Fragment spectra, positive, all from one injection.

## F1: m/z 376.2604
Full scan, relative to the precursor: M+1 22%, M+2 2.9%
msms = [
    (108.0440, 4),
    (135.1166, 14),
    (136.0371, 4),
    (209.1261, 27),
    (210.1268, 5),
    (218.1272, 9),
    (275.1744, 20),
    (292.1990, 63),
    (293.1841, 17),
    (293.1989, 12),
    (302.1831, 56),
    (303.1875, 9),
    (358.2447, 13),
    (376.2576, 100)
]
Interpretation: Fragments with one fitting formula: 135.1166 C10H15+, 108.0440 C6H6NO+. Elutes at 6.6 min. Energy setting: 28.

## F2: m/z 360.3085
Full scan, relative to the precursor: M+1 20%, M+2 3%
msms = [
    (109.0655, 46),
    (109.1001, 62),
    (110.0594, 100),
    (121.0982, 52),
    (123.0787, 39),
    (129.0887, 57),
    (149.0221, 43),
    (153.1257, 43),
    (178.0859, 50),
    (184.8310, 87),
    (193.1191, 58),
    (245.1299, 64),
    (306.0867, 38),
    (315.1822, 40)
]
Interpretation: Fragments with one fitting formula: 110.0594 C6H8NO+, 109.1001 C8H13+. Elutes at 6.6 min. Energy setting: 26.

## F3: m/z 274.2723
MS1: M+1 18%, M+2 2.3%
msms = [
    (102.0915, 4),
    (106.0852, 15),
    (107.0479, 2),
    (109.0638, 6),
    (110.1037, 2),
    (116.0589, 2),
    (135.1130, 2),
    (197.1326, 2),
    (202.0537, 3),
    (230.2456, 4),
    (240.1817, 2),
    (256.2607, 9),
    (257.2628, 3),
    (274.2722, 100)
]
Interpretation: Composition C16H36NO2+; not identified further. Elutes at 6.6 min. Energy setting: 19.

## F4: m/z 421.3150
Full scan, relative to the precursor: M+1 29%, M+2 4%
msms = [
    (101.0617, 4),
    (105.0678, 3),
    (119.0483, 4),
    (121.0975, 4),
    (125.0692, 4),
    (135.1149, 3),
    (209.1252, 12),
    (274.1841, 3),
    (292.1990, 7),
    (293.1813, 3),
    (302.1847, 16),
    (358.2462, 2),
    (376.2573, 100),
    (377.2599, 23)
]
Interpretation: Losses from the precursor: C2H7N to 376.2573. Formula candidates: C23H41N4O3+ 0.27. Elutes at 6.6 min. Energy setting: 31.

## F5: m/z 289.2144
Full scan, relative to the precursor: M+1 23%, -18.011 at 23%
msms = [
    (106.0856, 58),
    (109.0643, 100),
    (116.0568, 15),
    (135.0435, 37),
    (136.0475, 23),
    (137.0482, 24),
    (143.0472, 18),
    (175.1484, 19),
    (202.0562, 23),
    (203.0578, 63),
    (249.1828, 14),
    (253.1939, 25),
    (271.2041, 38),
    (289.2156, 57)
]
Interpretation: Composition C19H29O2+; not identified further. Elutes at 6.7 min. Energy setting: 21.

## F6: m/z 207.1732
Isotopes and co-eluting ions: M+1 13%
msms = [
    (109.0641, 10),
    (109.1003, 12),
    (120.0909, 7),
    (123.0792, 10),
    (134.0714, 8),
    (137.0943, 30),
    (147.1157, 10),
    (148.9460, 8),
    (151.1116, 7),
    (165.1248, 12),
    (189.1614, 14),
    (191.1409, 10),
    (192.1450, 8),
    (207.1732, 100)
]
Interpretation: Tentative composition C14H23O+. The call may need more than this one scan. Elutes at 6.7 min. Energy setting: 14.

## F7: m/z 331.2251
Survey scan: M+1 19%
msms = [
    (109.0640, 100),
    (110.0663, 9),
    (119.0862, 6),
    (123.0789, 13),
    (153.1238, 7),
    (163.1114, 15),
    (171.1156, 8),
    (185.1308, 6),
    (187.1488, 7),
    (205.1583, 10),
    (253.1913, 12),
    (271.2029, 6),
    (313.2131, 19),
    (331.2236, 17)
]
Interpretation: Tentatively hydroxyprogesterone, CC(=O)C1(O)CCC2C3CCC4=CC(=O)CCC4(C)C3CCC21C (C21H30O3, [M+H]+). Class: Steroids and steroid derivatives. Elutes at 6.8 min. Energy setting: 24.
Peak formulas, by exact mass: 109.0640 = C7H9O+ | 123.0789 = C8H11O+ | 163.1114 = C11H15O+ | 171.1156 = C13H15+ | 185.1308 = C14H17+ | 205.1583 = C14H21O+ | 271.2029 = C19H27O+ | 313.2131 = C21H29O2+ | 331.2236 = precursor
Ranked candidates for C21H30O3 [M+H]+: hydroxyprogesterone, CC(=O)C1(O)CCC2C3CCC4=CC(=O)CCC4(C)C3CCC21C, p=0.53 | 16alpha-hydroxyprogesterone, CC(=O)C1C(O)CC2C3CCC4=CC(=O)CCC4(C)C3CCC21C, p=0.11 | CC(=O)C1CCC2(O)C3CCC4=CC(=O)CCC4(C)C3CCC12C, p=0.05 | CC(=O)C1(O)CC(C)C2C3CCC4=CC(=O)CCC4C3CCC21C, p=0.05 | 15beta-Hydroxyprogesterone, CC(=O)C1CC(O)C2C3CCC4=CC(=O)CCC4(C)C3CCC12C, p=0.03 | none of these, p=0.23

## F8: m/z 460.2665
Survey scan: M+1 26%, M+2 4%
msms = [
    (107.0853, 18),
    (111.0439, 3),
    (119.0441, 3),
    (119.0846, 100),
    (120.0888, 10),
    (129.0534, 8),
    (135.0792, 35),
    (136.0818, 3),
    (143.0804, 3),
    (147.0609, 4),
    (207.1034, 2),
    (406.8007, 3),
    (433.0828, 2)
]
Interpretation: Fragments with one fitting formula: 119.0846 C9H11+, 107.0853 C8H11+. Elutes at 6.8 min. Energy setting: 34.

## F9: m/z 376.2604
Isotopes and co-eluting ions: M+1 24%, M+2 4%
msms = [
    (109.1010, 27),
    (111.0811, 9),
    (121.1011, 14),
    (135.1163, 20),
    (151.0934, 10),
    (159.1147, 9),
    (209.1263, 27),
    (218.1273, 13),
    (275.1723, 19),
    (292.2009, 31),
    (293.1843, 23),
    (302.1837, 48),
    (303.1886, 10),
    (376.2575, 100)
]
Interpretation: Fragments with one fitting formula: 135.1163 C10H15+, 109.1010 C8H13+. Elutes at 6.8 min. Energy setting: 28.

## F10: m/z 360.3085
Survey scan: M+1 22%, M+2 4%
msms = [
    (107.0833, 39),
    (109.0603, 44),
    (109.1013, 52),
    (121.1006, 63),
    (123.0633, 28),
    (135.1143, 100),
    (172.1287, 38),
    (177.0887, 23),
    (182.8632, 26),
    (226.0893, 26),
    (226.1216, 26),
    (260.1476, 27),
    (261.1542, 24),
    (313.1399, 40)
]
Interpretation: Tentative composition C20H42NO4+. The call may need more than this one scan. Some main peaks are unassigned, so the spectrum may be mixed. Elutes at 6.8 min. Energy setting: 26.

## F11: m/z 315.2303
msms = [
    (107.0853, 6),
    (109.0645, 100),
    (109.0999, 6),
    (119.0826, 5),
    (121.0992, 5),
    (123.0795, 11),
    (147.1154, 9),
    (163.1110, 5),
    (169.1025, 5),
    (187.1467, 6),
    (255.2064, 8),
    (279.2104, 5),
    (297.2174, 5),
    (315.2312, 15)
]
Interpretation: Tentatively progesterone, CC(=O)C1CCC2C3CCC4=CC(=O)CCC4(C)C3CCC12C (C21H30O2, [M+H]+). Class: Steroids and steroid derivatives. Elutes at 6.8 min. Energy setting: 23.
Peak formulas, by exact mass: 107.0853 = C8H11+ | 109.0645 = C7H9O+ | 109.0999 = C8H13+ | 123.0795 = C8H11O+ | 147.1154 = C11H15+ | 163.1110 = C11H15O+ | 187.1467 = C14H19+ | 315.2312 = precursor
Ranked candidates for C21H30O2 [M+H]+: progesterone, CC(=O)C1CCC2C3CCC4=CC(=O)CCC4(C)C3CCC12C, p=0.57 | C=C1CCC(O)CC1=CC=C1CCCC2(C)C(C(C)=O)CCC12, p=0.08 | CC(=O)C1CCC2C1CCC1(C)C2CCC2=CC(=O)CCC21C, p=0.07 | CC(C)C12CCC3C(CCC4=CC(=O)CCC43C)C1CCC2=O, p=0.04 | none of these, p=0.24

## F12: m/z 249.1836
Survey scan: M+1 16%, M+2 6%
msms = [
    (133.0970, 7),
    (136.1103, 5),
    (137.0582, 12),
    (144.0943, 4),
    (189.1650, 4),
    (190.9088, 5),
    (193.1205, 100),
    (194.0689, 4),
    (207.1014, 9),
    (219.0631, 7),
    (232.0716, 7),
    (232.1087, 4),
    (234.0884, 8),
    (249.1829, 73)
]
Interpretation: Tentative composition C16H25O2+. Elutes at 6.8 min. Energy setting: 17.
Peak formulas, by exact mass: 137.0582 = C8H9O2+ | 193.1205 = C12H17O2+ | 249.1829 = precursor

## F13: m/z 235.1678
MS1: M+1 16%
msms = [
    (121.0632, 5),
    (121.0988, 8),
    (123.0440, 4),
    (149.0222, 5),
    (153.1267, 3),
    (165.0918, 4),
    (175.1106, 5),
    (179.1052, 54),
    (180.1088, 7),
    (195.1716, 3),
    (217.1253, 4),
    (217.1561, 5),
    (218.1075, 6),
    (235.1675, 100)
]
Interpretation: Tentatively 3,5-Ditert-butyl-4-hydroxybenzaldehyde, CC(C)(C)c1cc(C=O)cc(C(C)(C)C)c1O (C15H22O2, [M+H]+). The call may need more than this one scan. Elutes at 6.8 min. Energy setting: 16.
Peak formulas, by exact mass: 121.0632 = C8H9O+ | 123.0440 = C7H7O2+ | 153.1267 = C10H17O+ | 175.1106 = C12H15O+ | 179.1052 = C11H15O2+ | 235.1675 = precursor
Ranked candidates for C15H22O2 [M+H]+: 3,5-Ditert-butyl-4-hydroxybenzaldehyde, CC(C)(C)c1cc(C=O)cc(C(C)(C)C)c1O, p=0.64 | 3,5-Di-tert-butylsalicylaldehyde, CC(C)(C)c1cc(C=O)c(O)c(C(C)(C)C)c1, p=0.03 | none of these, p=0.33

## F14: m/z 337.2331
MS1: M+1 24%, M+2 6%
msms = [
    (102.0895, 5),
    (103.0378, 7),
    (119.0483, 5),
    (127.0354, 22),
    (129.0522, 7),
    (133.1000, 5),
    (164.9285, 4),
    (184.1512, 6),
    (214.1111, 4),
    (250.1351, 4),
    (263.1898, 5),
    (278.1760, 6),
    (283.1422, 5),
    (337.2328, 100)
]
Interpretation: Fragments with one fitting formula: 133.1000 C10H13+, 103.0378 C4H7O3+. Elutes at 6.8 min. Energy setting: 25.

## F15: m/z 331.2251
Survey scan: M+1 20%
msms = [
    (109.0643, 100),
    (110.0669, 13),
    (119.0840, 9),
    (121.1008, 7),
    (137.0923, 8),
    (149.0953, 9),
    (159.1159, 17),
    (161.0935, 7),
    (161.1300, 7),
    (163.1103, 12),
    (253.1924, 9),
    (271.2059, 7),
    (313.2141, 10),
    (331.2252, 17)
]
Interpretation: Tentatively hydroxyprogesterone, CC(=O)C1(O)CCC2C3CCC4=CC(=O)CCC4(C)C3CCC21C (C21H30O3, [M+H]+). Class: Steroids and steroid derivatives. Elutes at 6.9 min. Energy setting: 24.
Peak formulas, by exact mass: 109.0643 = C7H9O+ | 119.0840 = C9H11+ | 121.1008 = C9H13+ | 149.0953 = C10H13O+ | 159.1159 = C12H15+ | 163.1103 = C11H15O+ | 313.2141 = C21H29O2+ | 331.2252 = precursor
Ranked candidates for C21H30O3 [M+H]+: hydroxyprogesterone, CC(=O)C1(O)CCC2C3CCC4=CC(=O)CCC4(C)C3CCC21C, p=0.54 | 16alpha-hydroxyprogesterone, CC(=O)C1C(O)CC2C3CCC4=CC(=O)CCC4(C)C3CCC21C, p=0.11 | CC(=O)C1CCC2(O)C3CCC4=CC(=O)CCC4(C)C3CCC12C, p=0.05 | CC(=O)C1(O)CC(C)C2C3CCC4=CC(=O)CCC4C3CCC21C, p=0.05 | 15beta-Hydroxyprogesterone, CC(=O)C1CC(O)C2C3CCC4=CC(=O)CCC4(C)C3CCC12C, p=0.03 | none of these, p=0.22

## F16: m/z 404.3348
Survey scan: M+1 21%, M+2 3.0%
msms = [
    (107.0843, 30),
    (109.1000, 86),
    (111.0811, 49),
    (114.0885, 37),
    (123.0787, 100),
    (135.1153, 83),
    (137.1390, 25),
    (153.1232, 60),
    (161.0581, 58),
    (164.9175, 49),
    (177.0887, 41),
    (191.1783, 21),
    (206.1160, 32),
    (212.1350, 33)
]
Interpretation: Fragments with one fitting formula: 109.1000 C8H13+, 107.0843 C8H11+. Elutes at 6.9 min. Energy setting: 30.

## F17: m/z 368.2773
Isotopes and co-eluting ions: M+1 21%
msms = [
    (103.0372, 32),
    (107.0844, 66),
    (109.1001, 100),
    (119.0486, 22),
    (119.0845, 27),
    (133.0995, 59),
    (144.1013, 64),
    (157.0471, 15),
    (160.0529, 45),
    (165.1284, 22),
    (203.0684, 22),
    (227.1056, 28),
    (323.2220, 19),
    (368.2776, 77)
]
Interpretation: Tentative composition C21H38NO4+. Elutes at 6.9 min. Energy setting: 27.
Peak formulas, by exact mass: 107.0844 = C8H11+ | 109.1001 = C8H13+ | 119.0486 = C8H7O+ | 119.0845 = C9H11+ | 133.0995 = C10H13+ | 144.1013 = C7H14NO2+ | 368.2776 = precursor

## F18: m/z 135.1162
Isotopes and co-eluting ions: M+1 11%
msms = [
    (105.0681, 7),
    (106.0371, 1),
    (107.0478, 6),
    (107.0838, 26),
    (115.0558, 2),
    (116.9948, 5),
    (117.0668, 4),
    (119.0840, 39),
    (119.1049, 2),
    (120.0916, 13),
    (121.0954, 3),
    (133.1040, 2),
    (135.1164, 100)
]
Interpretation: Composition C10H15+; not identified further. Possibly formed in the source. Elutes at 6.9 min. Energy setting: 8.

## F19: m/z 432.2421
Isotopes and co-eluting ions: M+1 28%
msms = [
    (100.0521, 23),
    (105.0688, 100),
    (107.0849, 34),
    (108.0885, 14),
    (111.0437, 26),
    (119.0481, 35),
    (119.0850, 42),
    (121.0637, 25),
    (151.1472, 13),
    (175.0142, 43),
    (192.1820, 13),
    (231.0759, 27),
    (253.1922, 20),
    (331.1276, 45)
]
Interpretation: Fragments with one fitting formula: 151.1472 C11H19+, 119.0850 C9H11+, 111.0437 C6H7O2+, 107.0849 C8H11+, 105.0688 C8H9+. Elutes at 6.9 min. Energy setting: 32.

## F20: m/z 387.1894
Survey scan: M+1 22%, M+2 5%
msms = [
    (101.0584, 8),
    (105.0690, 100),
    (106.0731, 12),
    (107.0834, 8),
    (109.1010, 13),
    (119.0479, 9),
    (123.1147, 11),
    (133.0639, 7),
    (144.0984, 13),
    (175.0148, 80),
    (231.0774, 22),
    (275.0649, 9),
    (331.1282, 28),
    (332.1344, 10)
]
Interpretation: Fragments with one fitting formula: 109.1010 C8H13+, 105.0690 C8H9+. Elutes at 7.0 min. Energy setting: 29.

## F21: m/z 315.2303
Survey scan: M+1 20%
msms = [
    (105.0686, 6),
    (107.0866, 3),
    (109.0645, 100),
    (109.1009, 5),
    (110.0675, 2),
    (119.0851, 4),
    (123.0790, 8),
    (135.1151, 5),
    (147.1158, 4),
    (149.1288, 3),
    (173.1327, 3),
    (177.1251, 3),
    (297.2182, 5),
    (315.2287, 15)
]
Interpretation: Tentatively progesterone, CC(=O)C1CCC2C3CCC4=CC(=O)CCC4(C)C3CCC12C (C21H30O2, [M+H]+). Elutes at 7.0 min. Energy setting: 23.
Peak formulas, by exact mass: 105.0686 = C8H9+ | 109.0645 = C7H9O+ | 109.1009 = C8H13+ | 123.0790 = C8H11O+ | 135.1151 = C10H15+ | 147.1158 = C11H15+ | 315.2287 = precursor
Ranked candidates for C21H30O2 [M+H]+: progesterone, CC(=O)C1CCC2C3CCC4=CC(=O)CCC4(C)C3CCC12C, p=0.58 | C=C1CCC(O)CC1=CC=C1CCCC2(C)C(C(C)=O)CCC12, p=0.08 | CC(=O)C1CCC2C1CCC1(C)C2CCC2=CC(=O)CCC21C, p=0.07 | CC(C)C12CCC3C(CCC4=CC(=O)CCC43C)C1CCC2=O, p=0.04 | none of these, p=0.23

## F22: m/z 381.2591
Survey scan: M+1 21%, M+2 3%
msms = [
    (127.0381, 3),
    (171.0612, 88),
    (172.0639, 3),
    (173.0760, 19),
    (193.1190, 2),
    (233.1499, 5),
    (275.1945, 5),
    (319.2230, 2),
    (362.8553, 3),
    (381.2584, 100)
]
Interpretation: Tentative composition C20H38NaO5+. Elutes at 7.0 min. Energy setting: 28.
Peak formulas, by exact mass: 171.0612 = C6H12NaO4+ | 233.1499 = C13H22NaO2+ | 381.2584 = precursor

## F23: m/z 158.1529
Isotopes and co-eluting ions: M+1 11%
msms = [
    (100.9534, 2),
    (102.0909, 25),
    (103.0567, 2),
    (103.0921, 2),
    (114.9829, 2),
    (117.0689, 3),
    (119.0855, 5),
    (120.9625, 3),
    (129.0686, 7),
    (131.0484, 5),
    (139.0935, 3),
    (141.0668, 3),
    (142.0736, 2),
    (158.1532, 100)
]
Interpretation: Tentative composition C9H20NO+. The call may need more than this one scan. Elutes at 7.0 min. Energy setting: 10.

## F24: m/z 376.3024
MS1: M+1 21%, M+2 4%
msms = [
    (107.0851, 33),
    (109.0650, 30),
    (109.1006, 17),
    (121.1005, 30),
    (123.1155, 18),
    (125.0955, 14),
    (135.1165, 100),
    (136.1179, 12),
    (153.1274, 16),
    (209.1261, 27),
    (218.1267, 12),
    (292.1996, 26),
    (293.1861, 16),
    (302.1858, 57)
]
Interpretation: Fragments with one fitting formula: 135.1165 C10H15+, 125.0955 C8H13O+, 123.1155 C9H15+, 121.1005 C9H13+, 109.1006 C8H13+, 107.0851 C8H11+. Elutes at 7.1 min. Energy setting: 28.

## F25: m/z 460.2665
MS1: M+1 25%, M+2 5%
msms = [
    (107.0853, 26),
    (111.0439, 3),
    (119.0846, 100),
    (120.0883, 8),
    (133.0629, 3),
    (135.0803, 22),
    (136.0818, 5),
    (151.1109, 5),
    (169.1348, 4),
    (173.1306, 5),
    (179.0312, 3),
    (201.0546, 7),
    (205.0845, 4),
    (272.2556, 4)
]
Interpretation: Fragments with one fitting formula: 119.0846 C9H11+, 107.0853 C8H11+. Elutes at 7.1 min. Energy setting: 34.

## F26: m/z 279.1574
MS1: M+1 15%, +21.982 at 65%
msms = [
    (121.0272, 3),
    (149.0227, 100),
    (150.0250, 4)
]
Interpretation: Likely formula C16H22O4 ([M+H]+, ion C16H23O4+). Elutes at 7.1 min. Energy setting: 20.
Peak formulas, by exact mass: 149.0227 = C8H5O3+
Ranked candidates for C16H22O4 [M+H]+: Dibutyl phthalate, CCCCOC(=O)c1ccccc1C(=O)OCCCC, p=0.30 | Diisobutyl phthalate, CC(C)COC(=O)c1ccccc1C(=O)OCC(C)C, p=0.15 | MEHP, CCCCC(CC)COC(=O)c1ccccc1C(=O)O, p=0.03 | none of these, p=0.52

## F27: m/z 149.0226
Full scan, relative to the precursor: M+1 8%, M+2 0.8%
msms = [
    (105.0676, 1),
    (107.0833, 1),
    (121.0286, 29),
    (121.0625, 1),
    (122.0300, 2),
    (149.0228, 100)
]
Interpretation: Composition C8H5O3+; not identified further. A better scan would help confirm this. Elutes at 7.2 min. Energy setting: 9.
Peak formulas, by exact mass: 121.0286 = C7H5O2+ | 149.0228 = precursor

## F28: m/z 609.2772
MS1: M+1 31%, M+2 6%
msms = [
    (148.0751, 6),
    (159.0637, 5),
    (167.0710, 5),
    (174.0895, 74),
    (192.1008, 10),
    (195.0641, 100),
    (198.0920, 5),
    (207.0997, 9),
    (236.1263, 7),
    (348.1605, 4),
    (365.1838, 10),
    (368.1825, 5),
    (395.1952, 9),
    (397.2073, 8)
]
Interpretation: Likely Reserpine, COC(=O)C1C2CC3c4[nH]c5cc(OC)ccc5c4CCN3CC2CC(OC(=O)c2cc(OC)c(OC)c(OC)c2)C1OC (C33H40N2O9, [M+H]+). Elutes at 7.2 min. Energy setting: 46.
Peak formulas, by exact mass: 148.0751 = C9H10NO+ | 159.0637 = C7H11O4+ | 174.0895 = C11H12NO+ | 192.1008 = C11H14NO2+ | 195.0641 = C10H11O4+ (piece *C(=O)c1cc(OC)c(OC)c(OC)c1) | 207.0997 = C12H15O3+ | 236.1263 = C13H18NO3+ | 365.1838 = C22H25N2O3+ | 368.1825 = C22H26NO4+ | 395.1952 = C23H27N2O4+
Ranked candidates for C33H40N2O9 [M+H]+: Reserpine, COC(=O)C1C2CC3c4[nH]c5cc(OC)ccc5c4CCN3CC2CC(OC(=O)c2cc(OC)c(OC)c(OC)c2)C1OC, p=0.78 | Methoserpidine, COC(=O)C1C2CC3c4[nH]c5ccc(OC)cc5c4CCN3CC2CC(OC(=O)c2cc(OC)c(OC)c(OC)c2)C1OC, p=0.09 | none of these, p=0.13

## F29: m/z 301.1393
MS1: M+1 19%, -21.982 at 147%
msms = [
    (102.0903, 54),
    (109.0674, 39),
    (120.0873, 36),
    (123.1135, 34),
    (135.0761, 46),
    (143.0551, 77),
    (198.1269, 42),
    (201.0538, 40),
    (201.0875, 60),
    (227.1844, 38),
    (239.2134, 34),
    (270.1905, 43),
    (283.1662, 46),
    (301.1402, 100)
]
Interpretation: Composition C16H22NaO4+; not identified further. This ion alone may not settle the call. Some main peaks are unassigned, so the spectrum may be mixed. Elutes at 7.2 min. Energy setting: 22.

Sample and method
Organism: Homo sapiens
MS platform: Agilent 6550 QTOF
Clinical group: unexplained infertility
Method: RPLC positive mode
Material: follicular fluid
Sample: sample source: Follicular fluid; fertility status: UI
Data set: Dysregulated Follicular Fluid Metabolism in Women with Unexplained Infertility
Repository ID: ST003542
